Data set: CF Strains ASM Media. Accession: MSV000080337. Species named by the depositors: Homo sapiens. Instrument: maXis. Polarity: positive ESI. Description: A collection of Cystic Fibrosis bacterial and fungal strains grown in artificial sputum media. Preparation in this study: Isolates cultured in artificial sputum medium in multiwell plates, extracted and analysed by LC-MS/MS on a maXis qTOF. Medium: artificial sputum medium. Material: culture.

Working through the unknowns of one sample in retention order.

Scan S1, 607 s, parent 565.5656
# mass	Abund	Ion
282.279	10000	C18H36NO+
310.310	9883	C20H40NO+
327.336	4729	C20H43N2O+
281.296	2942	C18H37N2+
311.311	2695
286.178	2306
299.304	2200	C18H39N2O+
283.281	2083
288.194	1294
425.402	1212
284.287	1035
312.326	1000	C20H42NO+
309.322	977
565.567	977	C36H73N2O2+ precursor
525.355	965
526.305	859
287.183	847
562.348	847
ID: [M+H]+ of C36H72N2O2; a weak lead is N-[2-(hexadecanoylamino)ethyl]octadecanamide, CCCCCCCCCCCCCCCCCC(=O)NCCNC(=O)CCCCCCCCCCCCCCC or something close to it. Confidence 0.68.
Candidates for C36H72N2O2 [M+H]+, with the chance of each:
- N-[2-(hexadecanoylamino)ethyl]octadecanamide, CCCCCCCCCCCCCCCCCC(=O)NCCNC(=O)CCCCCCCCCCCCCCC 68%
- not listed 32%

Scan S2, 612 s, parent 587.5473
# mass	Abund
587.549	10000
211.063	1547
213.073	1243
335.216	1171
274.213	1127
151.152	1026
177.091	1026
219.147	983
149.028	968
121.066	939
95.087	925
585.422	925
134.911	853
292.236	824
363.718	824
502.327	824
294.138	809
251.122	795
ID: Tentative composition C36H72N2NaO2+. Another ion of the same compound would help confirm this.

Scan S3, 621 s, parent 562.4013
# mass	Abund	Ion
282.279	10000	C18H36NO+
310.310	8291	C20H40NO+
327.336	2147
309.326	1825
281.294	1700
311.312	1572
419.233	1423	C24H36O4P+
363.174	1370	C20H28O4P+
559.522	1096
283.282	1051
307.112	984
299.305	828
420.252	786
364.173	546
560.512	410
559.385	406
476.296	352
560.387	343
ID: Tentative composition C33H57NO4P+. Confidence 0.52.
Candidates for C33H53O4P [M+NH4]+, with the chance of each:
- bis(2,4-ditert-butylphenyl) pentyl phosphate, CCCCCOP(=O)(Oc1ccc(C(C)(C)C)cc1C(C)(C)C)Oc1ccc(C(C)(C)C)cc1C(C)(C)C 12%
- not listed 88%

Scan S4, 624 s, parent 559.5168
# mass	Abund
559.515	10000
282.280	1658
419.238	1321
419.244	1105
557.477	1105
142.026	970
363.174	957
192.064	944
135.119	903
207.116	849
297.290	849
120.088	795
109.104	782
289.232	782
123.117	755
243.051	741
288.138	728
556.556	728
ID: Tentative composition C34H68N2NaO2+. Another ion of the same compound would help confirm this.

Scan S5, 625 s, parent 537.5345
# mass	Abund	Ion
282.279	10000	C18H36NO+
283.283	2739
299.306	1863	C18H39N2O+
281.295	1460	C18H37N2+
300.308	641
497.275	577
284.289	323
537.530	255	C34H69N2O2+ precursor
311.302	246
310.313	223
254.247	221
363.789	202
381.793	199
264.270	191
499.263	187
498.281	178
286.031	161
299.141	161
ID: [M+H]+ of C34H68N2O2; a weak lead is N-[2-(hexadecanoylamino)ethyl]hexadecanamide, CCCCCCCCCCCCCCCC(=O)NCCNC(=O)CCCCCCCCCCCCCCC or something close to it. Class: Fatty Acyls. Confidence 0.65.
Candidates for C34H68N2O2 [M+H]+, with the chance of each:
- N-[2-(hexadecanoylamino)ethyl]hexadecanamide, CCCCCCCCCCCCCCCC(=O)NCCNC(=O)CCCCCCCCCCCCCCC 65%
- not listed 35%

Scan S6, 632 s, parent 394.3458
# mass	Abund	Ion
394.345	10000	C28H44N+ precursor
134.096	4099	C9H12N+
322.251	971	C23H32N+ (loss of C5H12)
135.099	947
392.280	713
127.934	461
180.045	424
291.224	412
150.022	406
219.931	406
84.049	393
239.085	387
147.081	381
324.250	381
391.802	369
106.067	363
322.287	363
323.259	363
ID: [M+H]+ of C28H43N; a weak lead is DODPA, CC(C)(C)CC(C)(C)c1ccc(Nc2ccc(C(C)(C)CC(C)(C)C)cc2)cc1 or something close to it. Class: Benzene and substituted derivatives. Confidence 0.68.
Candidates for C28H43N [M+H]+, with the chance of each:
- DODPA, CC(C)(C)CC(C)(C)c1ccc(Nc2ccc(C(C)(C)CC(C)(C)C)cc2)cc1 43%
- CCC(C)CC(C)(C)c1ccc(Nc2ccc(C(C)(C)CC(C)(C)C)cc2)cc1 7%
- not listed 50%

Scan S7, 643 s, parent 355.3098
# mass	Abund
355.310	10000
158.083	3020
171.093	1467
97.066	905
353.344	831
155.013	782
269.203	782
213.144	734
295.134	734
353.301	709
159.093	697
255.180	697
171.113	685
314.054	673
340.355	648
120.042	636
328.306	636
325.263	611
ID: Tentative composition C24H39N2+.

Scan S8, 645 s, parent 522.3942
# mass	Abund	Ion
260.165	10000	C16H22NO2+
261.165	2096
282.307	912
177.049	818
120.040	723
233.172	723
193.115	713
278.290	703
260.216	681
293.174	681
159.073	660
467.193	660
264.271	650
109.106	640
172.075	640	C11H10NO+
263.003	629
165.086	619
260.208	619
ID: Tentative composition C34H52NO3+. Confidence 0.56.

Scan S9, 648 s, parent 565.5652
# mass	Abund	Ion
310.310	10000	C20H40NO+
282.278	9521	C18H36NO+
281.294	3694	C18H37N2+
299.305	3330	C18H39N2O+
309.325	2439	C20H41N2+
327.332	2216
328.346	2098
283.282	2028
286.181	1665
311.313	1583
270.182	1090
287.179	1008
563.371	950
300.311	938
196.062	926
292.300	891	C20H38N+
284.167	833
565.559	833
ID: [M+H]+ of C36H72N2O2; a weak lead is N-[2-(hexadecanoylamino)ethyl]octadecanamide, CCCCCCCCCCCCCCCCCC(=O)NCCNC(=O)CCCCCCCCCCCCCCC or something close to it. Confidence 0.70.
Candidates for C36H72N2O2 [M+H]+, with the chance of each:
- N-[2-(hexadecanoylamino)ethyl]octadecanamide, CCCCCCCCCCCCCCCCCC(=O)NCCNC(=O)CCCCCCCCCCCCCCC 70%
- not listed 30%

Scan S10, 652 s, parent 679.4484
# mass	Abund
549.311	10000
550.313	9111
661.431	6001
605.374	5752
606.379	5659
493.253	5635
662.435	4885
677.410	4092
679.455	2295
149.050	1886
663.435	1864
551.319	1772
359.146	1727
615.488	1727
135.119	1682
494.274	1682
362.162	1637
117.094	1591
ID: No annotation.

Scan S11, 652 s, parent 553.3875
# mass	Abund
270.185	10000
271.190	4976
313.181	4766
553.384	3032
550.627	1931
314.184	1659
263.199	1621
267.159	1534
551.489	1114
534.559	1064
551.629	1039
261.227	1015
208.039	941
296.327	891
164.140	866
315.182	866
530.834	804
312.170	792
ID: Tentative composition C33H54NaO5+. This scan alone may not settle the call.

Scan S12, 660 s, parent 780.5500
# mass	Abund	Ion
184.074	10000
721.479	7832	C39H71NaO8P+ (loss of C3H9N)
780.550	6958	C42H80NNaO8P+ precursor
597.482	5088
722.477	3896	C38H70NNaO8P+ (loss of C4H10)
575.504	3699
146.981	3022	C2H5NaO4P+
599.497	2664
157.124	2445
598.495	2306
722.533	1591
87.047	1531
725.574	1511
185.081	1372	C9H13O4+
661.607	1372
778.020	1332
455.291	1312
500.324	1272
ID: Tentative composition C42H80NNaO8P+. Class: Glycerophospholipids. Confidence 0.75.

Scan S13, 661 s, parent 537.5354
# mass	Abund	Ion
282.279	10000	C18H36NO+
283.282	2177
281.299	1327
299.302	1285
284.291	912
286.176	546
175.153	532
299.355	491
264.276	484
495.352	484
124.083	456
138.133	442
257.264	442
449.325	442
274.835	428
165.086	421
107.081	408	C3H11N2O2+
239.242	408
ID: Likely formula C34H68N2O2 ([M+H]+, ion C34H69N2O2+). Confidence 0.81.
Candidates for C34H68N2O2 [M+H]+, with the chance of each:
- N-[2-(hexadecanoylamino)ethyl]hexadecanamide, CCCCCCCCCCCCCCCC(=O)NCCNC(=O)CCCCCCCCCCCCCCC 20%
- 2-hexyl-N-[2-(2-hexyldecanoylamino)ethyl]decanamide, CCCCCCCCC(CCCCCC)C(=O)NCCNC(=O)C(CCCCCC)CCCCCCCC 4%
- not listed 76%

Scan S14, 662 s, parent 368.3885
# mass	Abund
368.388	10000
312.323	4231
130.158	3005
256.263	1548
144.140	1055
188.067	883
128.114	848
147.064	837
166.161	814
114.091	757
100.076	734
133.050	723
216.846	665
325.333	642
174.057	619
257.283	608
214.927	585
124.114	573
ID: Tentative composition C24H50NO+.

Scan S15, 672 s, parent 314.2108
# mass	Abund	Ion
175.063	10000
186.056	7510	C11H8NO2+
188.071	5220	C11H10NO2+
314.212	2964	C20H28NO2+ precursor
146.059	2354
176.065	2073
147.070	1926
174.055	1866	C10H8NO2+
186.094	1354
130.061	1232
190.069	1146
202.085	1061	C12H12NO2+
200.156	988
128.049	939	C9H6N+
116.055	915
105.038	878
160.078	878
201.081	878
ID: Likely formula C20H27NO2 ([M+H]+, ion C20H28NO2+). Class: Quinolines and derivatives. Confidence 0.84.

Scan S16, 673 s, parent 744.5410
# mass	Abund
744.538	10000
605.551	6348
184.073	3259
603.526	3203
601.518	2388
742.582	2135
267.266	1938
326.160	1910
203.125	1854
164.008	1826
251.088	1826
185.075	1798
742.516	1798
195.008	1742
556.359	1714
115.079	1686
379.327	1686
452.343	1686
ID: Precursor loses C2H8NO4P to 603.526.

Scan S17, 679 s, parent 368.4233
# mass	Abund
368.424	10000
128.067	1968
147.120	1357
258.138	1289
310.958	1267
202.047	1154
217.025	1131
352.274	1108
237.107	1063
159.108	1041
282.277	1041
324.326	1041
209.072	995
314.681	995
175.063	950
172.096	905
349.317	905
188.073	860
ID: Tentative composition C25H54N+. This scan alone may not settle the call. Some main peaks are unassigned, so the spectrum may be mixed.

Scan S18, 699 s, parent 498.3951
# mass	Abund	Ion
260.164	10000	C16H22NO2+
232.132	2747	C14H18NO2+
261.171	2673
496.562	1263
172.073	1154
211.055	1080
296.253	1062
273.177	1044
260.204	989
105.075	952
496.353	952
317.165	934
495.459	879
256.258	824
295.158	824
121.099	769
233.137	769
257.944	769
ID: Tentative composition C32H52NO3+. Confidence 0.85.

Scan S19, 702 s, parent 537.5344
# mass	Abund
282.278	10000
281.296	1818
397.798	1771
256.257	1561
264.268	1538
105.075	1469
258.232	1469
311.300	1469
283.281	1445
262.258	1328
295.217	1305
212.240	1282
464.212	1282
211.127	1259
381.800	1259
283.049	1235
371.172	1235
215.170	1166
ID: Tentative composition C34H69N2O2+. Some main peaks are unassigned, so the spectrum may be mixed.

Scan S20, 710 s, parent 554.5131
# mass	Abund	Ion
264.268	10000	C18H34N+
252.269	2267	C17H34N+
265.269	1676
282.279	1279	C18H36NO+
551.637	695
538.515	688
552.559	647
264.309	549
83.091	487
253.272	473
506.505	466
268.299	452	C18H38N+
551.242	452
283.287	445
86.058	431
110.103	431
243.213	424
82.063	417
ID: Probably Cer 34:1;O3, C34H67NO4, as [M+H]+. Confidence 0.75.

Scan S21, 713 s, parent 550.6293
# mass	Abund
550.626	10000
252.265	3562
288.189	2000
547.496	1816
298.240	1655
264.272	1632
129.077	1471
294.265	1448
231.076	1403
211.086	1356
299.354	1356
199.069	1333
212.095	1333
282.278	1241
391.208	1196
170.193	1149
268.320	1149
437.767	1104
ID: Tentative composition C38H80N+. Some main peaks are unassigned, so the spectrum may be mixed.

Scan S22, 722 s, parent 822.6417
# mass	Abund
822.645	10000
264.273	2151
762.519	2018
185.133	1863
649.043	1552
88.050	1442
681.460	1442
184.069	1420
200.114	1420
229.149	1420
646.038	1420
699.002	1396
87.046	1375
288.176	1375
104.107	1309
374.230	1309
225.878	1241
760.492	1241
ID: Tentative composition C46H89NNaO9+. Another ion of the same compound would help confirm this.

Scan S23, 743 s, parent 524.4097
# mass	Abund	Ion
286.181	10000	C18H24NO2+
287.184	2478
288.175	1173	C21H22N+
522.600	1144
256.267	939
284.157	923
286.232	923
505.504	894
95.089	880
381.304	821
227.200	806	C14H27O2+
253.880	792
479.414	792
175.137	748
240.267	748	C16H34N+
242.283	748	C16H36N+
285.828	748
487.702	748
ID: Tentative composition C34H54NO3+. Confidence 0.60.

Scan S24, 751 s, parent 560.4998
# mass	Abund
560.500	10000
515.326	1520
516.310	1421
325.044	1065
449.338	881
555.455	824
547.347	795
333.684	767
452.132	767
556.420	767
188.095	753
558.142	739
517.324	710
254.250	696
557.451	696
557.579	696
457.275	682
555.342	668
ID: Composition C34H67NNaO3+; not identified further. Another ion of the same compound would help confirm this.

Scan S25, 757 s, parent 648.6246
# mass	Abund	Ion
264.268	10000	C18H34N+
282.275	2908
265.269	1893
560.495	1605
283.285	947
583.591	919
645.574	892
97.101	878	C7H13+
349.175	878
587.512	864
203.124	850
253.284	837
327.218	823
646.521	823
181.092	809
211.204	782	C14H27O+
646.621	782
614.626	768
ID: Probably Cer 42:2;O2, C42H81NO3, as [M+H]+. Confidence 0.75.
